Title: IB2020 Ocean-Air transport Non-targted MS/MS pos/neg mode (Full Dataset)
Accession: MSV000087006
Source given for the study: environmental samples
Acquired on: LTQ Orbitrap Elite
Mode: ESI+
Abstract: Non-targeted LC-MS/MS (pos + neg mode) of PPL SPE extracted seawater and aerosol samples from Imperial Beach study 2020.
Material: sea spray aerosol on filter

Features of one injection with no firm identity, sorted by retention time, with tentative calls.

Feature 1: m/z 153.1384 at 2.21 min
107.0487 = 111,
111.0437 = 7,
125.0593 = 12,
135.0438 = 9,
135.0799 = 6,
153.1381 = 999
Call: Not annotated.

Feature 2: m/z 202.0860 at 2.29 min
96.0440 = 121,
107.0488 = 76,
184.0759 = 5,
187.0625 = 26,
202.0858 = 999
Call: Ion formula probably C12H12NO2+. Estimated probability 0.83.
Candidates for C12H11NO2 [M+H]+, with the chance of each: 1-[(4-hydroxyphenyl)methyl]pyrrole-2-carbaldehyde, O=Cc1cccn1Cc1ccc(O)cc1 (0.06) | 4-(pyridin-3-yloxymethyl)phenol, Oc1ccc(COc2cccnc2)cc1 (0.06) | 1-[(4-hydroxyphenyl)methyl]pyridin-4-one, O=c1ccn(Cc2ccc(O)cc2)cc1 (0.03) | something else (0.85)

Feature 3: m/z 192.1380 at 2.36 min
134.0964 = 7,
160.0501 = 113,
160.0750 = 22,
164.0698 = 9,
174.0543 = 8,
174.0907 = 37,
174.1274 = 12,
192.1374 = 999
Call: Ion formula probably C12H18NO+. Another ion of the same compound would help confirm this.

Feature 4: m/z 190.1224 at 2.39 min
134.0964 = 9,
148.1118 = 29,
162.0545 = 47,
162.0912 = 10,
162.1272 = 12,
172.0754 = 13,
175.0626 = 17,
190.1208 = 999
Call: Composition C12H16NO+; not identified further.

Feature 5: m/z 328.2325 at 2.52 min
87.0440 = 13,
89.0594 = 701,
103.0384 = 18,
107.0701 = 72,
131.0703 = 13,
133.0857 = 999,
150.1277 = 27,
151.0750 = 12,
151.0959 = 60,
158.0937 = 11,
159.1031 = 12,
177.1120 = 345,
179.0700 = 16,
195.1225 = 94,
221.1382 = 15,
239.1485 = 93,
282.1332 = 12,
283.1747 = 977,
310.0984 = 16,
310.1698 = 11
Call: Tentatively CCOCCOCCOCCOCCOCCOCCO (C14H30O7, [M+NH4]+). Likely class: Organooxygen compounds. Estimated probability 0.63.
Candidates for C14H30O7 [M+NH4]+, with the chance of each: CCOCCOCCOCCOCCOCCOCCO (0.63) | something else (0.37)

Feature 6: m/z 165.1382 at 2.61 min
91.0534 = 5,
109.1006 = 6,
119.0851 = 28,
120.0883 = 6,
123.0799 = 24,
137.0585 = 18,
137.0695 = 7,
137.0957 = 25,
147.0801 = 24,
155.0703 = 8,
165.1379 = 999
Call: Small ions: 119.0851 C9H11+, 109.1006 C8H13+.

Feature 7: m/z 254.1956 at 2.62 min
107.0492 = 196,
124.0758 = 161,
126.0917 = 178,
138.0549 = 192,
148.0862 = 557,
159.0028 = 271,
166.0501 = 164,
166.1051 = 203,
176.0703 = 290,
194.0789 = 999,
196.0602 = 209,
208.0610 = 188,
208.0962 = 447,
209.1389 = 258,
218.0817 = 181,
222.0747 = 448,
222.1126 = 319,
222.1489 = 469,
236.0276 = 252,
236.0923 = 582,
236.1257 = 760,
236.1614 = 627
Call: Ion formula probably C11H28NO5+. A better scan would help confirm this.

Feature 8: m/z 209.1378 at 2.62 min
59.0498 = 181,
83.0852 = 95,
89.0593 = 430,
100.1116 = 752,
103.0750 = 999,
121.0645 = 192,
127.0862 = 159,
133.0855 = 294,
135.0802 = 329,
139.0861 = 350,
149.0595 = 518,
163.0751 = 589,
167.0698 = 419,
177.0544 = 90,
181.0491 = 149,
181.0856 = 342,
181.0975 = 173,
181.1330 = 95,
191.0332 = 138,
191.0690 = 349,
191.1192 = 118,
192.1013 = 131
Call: Tentatively COCCOCCOCCOCCO (C9H20O5, [M+H]+).

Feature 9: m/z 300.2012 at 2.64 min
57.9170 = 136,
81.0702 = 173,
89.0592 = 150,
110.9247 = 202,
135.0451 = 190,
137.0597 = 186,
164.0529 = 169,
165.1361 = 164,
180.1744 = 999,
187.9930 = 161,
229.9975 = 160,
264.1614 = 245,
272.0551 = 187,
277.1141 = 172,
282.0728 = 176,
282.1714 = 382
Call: Ion formula probably C12H30NO7+. A better scan would help confirm this.

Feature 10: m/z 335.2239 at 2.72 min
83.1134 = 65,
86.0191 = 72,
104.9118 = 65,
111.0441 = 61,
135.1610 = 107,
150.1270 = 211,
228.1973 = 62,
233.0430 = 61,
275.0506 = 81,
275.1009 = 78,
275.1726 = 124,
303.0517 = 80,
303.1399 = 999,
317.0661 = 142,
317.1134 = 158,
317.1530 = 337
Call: Small ions: 150.1270 C10H16N+, 111.0441 C6H7O2+.

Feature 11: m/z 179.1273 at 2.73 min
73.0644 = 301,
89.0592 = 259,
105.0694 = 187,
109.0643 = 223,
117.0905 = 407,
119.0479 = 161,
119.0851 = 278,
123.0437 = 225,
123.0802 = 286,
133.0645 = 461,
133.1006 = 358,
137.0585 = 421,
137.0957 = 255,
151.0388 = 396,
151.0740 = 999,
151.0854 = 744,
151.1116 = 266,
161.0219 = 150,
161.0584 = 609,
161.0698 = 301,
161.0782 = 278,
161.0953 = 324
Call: Composition C8H19O4+; not identified further.

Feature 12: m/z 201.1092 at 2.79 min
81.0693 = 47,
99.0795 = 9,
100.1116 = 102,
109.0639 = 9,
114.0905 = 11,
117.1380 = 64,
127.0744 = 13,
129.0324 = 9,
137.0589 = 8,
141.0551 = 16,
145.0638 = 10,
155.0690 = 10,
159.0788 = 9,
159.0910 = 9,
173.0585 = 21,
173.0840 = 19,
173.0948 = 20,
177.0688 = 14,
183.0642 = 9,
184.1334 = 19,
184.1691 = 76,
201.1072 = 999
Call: No annotation.

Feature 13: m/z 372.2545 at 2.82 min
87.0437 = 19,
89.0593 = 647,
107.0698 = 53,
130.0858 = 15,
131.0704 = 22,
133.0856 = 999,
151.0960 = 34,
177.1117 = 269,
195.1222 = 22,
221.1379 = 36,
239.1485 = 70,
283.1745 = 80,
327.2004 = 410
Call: Small ions: 133.0856 C6H13O3+, 107.0698 C4H11O3+, 89.0593 C4H9O2+. Often a marker: 133.0856 (polyethylene glycol unit), 89.0593 (polyethylene glycol unit); isomers are possible.

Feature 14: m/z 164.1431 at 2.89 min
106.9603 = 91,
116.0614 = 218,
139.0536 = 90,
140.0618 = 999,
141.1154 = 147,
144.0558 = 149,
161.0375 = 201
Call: Composition C11H18N+; not identified further. A better scan would help confirm this.

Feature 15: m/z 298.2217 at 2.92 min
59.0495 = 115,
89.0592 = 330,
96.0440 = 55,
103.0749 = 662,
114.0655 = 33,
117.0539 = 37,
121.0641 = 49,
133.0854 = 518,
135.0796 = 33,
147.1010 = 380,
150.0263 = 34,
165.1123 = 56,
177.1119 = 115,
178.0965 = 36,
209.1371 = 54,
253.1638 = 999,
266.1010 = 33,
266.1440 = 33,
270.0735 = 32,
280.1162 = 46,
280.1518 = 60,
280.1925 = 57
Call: Likely formula C13H28O6 ([M+NH4]+, ion C13H32NO6+). Estimated probability 0.90.
